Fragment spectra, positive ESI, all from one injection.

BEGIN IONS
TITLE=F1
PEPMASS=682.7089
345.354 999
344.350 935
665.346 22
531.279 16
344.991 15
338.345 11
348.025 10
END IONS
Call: Candidate ion formulas, none certain: C44H92NO3+ 0.44. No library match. Observed at 4.6 min.

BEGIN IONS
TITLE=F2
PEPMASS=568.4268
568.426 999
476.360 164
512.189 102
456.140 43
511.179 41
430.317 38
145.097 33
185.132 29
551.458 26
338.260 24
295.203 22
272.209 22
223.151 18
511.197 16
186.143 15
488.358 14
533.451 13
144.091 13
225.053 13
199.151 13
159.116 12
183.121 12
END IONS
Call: No confident formula. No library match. Observed at 4.7 min.

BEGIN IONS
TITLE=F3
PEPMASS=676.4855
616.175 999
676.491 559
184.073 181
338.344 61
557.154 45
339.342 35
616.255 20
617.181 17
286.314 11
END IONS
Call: Composition C36H71NO8P+; not identified further. Much of the strong signal is not assigned to this ion. Observed at 4.6 min.

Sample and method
Method: positive mode
Run type: pooled QC
Data set: Metabolomics Workbench ST000699 - GNPS - Human vitreous amino acid & lipid analysis
Keywords: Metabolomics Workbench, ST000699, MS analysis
